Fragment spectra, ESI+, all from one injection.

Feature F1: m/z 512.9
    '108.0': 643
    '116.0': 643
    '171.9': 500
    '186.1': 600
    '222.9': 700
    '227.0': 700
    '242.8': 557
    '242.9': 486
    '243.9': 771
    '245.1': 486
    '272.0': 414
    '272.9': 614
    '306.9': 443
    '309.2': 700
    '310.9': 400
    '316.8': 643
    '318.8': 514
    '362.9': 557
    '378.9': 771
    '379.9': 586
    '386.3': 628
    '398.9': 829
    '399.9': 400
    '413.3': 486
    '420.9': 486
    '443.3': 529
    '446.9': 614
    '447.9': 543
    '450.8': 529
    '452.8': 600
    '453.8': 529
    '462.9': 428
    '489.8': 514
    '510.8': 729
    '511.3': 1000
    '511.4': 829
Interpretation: Reads as inorganic or metal-containing ion. (p = 0.65). It comes off at 696 s.

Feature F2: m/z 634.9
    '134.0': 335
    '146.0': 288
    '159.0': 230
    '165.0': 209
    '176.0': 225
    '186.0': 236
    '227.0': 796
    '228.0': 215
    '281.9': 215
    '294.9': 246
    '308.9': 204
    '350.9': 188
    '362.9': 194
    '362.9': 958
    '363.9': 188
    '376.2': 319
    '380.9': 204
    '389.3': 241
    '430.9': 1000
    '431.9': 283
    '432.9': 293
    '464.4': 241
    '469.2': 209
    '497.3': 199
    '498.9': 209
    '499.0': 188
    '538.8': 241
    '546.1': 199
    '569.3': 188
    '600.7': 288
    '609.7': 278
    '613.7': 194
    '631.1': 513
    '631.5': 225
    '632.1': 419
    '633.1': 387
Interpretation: Reads as inorganic or metal-containing ion. (p = 0.65). It comes off at 712 s.

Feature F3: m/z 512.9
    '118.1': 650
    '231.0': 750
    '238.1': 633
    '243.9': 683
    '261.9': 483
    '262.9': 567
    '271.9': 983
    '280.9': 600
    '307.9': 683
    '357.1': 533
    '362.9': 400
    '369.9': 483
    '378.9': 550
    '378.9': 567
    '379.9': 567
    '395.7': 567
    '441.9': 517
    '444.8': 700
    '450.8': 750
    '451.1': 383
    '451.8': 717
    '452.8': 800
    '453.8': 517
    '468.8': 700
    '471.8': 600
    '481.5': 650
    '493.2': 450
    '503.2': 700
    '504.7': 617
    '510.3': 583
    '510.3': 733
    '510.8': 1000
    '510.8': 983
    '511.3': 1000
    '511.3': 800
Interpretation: Reads as inorganic or metal-containing ion. (p = 0.65). It comes off at 637 s.

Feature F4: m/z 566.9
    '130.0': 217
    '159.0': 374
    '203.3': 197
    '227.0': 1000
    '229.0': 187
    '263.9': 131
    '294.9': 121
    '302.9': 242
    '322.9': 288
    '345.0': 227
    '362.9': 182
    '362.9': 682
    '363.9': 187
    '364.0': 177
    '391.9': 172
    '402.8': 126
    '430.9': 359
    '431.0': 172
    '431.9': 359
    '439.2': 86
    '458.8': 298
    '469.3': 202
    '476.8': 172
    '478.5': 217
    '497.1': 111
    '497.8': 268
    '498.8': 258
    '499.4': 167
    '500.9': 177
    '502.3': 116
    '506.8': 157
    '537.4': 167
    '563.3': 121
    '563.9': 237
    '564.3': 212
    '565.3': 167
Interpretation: Reads as inorganic or metal-containing ion. (p = 0.65). It comes off at 683 s.

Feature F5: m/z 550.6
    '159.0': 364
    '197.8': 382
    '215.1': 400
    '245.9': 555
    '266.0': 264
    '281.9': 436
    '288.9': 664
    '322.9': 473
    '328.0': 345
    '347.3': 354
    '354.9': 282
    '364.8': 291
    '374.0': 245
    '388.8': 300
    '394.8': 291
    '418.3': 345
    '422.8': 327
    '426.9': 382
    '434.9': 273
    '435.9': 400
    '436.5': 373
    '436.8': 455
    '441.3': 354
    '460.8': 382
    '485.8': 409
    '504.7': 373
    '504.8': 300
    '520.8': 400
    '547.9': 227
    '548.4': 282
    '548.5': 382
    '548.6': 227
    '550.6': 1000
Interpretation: Reads as inorganic or metal-containing ion. (p = 0.65). It comes off at 648 s.

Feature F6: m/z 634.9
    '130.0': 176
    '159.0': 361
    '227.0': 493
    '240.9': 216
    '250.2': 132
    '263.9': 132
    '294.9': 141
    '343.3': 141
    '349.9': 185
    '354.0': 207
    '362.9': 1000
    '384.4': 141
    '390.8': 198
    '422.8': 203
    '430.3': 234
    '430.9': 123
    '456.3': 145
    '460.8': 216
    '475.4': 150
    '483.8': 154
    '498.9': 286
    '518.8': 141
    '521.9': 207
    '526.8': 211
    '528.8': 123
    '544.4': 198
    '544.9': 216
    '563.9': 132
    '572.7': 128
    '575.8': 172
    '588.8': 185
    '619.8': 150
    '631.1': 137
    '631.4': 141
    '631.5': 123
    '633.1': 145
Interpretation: Reads as inorganic or metal-containing ion. (p = 0.65). It comes off at 669 s.

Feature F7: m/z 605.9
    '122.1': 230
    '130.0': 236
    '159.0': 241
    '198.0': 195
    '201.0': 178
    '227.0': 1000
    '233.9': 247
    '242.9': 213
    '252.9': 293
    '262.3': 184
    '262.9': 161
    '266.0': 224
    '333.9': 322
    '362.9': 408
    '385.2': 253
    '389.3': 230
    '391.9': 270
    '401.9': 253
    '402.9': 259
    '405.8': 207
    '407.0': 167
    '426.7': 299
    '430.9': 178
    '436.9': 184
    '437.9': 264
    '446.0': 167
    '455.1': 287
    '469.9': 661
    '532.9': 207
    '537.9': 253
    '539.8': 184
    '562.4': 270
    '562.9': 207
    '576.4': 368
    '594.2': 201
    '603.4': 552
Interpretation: Reads as inorganic or metal-containing ion. (p = 0.65). It comes off at 720 s.

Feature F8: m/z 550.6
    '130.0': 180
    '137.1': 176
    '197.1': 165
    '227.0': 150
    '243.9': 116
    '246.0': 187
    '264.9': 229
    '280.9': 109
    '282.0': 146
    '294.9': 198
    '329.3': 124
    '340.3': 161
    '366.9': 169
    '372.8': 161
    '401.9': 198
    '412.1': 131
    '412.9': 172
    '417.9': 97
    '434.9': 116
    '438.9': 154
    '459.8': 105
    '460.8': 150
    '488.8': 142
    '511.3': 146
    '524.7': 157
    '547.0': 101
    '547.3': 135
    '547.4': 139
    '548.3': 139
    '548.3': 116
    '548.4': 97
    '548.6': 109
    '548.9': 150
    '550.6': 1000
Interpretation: Reads as inorganic or metal-containing ion. (p = 0.65). It comes off at 739 s.

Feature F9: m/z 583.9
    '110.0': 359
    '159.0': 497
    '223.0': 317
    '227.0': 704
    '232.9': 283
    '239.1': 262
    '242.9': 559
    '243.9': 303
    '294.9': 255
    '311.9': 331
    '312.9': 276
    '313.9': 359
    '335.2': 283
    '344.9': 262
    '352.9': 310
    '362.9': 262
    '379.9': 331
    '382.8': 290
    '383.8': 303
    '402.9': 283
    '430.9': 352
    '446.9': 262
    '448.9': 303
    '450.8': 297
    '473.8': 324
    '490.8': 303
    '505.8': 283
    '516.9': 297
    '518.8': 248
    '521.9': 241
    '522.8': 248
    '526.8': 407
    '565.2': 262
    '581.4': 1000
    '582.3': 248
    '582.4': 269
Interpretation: Reads as inorganic or metal-containing ion. (p = 0.65). It comes off at 721 s.

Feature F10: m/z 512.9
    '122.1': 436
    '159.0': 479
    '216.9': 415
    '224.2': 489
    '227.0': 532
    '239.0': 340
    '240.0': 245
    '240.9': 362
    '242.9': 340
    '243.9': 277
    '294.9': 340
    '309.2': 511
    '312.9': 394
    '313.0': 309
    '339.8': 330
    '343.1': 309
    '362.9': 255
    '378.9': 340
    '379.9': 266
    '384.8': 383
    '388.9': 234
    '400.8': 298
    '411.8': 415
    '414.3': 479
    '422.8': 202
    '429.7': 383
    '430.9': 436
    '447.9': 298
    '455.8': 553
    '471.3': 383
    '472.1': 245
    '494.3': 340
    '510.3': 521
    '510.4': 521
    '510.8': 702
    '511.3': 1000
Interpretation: Reads as inorganic or metal-containing ion. (p = 0.65). It comes off at 691 s.

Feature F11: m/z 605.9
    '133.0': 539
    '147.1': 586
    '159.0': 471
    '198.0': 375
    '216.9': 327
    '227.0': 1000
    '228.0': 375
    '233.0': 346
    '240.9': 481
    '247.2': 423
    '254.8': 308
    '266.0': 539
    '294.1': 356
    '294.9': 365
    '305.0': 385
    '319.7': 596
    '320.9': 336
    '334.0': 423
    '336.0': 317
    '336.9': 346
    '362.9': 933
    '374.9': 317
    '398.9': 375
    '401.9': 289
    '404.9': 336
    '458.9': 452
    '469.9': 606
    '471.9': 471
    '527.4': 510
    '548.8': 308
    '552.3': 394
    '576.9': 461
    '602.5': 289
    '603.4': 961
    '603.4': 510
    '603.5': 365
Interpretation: Reads as inorganic or metal-containing ion. (p = 0.65). It comes off at 716 s.

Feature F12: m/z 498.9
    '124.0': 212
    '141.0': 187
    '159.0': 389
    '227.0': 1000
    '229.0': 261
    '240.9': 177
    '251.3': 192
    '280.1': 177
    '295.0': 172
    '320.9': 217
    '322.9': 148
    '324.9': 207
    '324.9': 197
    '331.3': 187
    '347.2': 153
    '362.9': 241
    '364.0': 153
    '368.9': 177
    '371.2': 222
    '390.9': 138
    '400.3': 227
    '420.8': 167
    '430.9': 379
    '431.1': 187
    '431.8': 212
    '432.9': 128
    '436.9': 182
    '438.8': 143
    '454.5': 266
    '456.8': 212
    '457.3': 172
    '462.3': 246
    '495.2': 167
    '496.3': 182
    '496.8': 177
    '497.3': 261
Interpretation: Reads as inorganic or metal-containing ion. (p = 0.65). It comes off at 679 s.

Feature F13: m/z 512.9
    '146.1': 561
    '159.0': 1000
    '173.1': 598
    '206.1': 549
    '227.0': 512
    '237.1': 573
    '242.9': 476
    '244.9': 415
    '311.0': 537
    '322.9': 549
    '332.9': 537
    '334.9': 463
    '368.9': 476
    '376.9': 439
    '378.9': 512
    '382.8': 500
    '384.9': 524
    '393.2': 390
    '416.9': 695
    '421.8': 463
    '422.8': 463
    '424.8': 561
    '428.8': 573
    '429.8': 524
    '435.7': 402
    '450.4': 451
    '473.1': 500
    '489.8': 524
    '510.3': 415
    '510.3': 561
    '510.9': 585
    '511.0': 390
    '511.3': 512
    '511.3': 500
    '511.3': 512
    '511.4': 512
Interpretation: Reads as inorganic or metal-containing ion. (p = 0.65). It comes off at 631 s.

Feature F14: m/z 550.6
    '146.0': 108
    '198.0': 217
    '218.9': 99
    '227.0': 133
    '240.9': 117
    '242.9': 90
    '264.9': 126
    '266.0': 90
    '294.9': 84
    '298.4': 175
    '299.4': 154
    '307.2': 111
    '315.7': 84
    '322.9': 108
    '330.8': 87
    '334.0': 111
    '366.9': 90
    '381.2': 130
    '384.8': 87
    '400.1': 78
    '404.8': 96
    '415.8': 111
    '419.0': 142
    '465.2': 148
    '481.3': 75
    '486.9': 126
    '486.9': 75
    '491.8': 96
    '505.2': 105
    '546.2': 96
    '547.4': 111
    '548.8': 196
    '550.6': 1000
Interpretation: Reads as inorganic or metal-containing ion. (p = 0.65). It comes off at 713 s.

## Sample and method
Organism listed for the study: Montastraea annularis
Mass spectrometer: maXis
Run details: method: maXis
Study: M annularis microbial community isolates
Keywords: proteomics
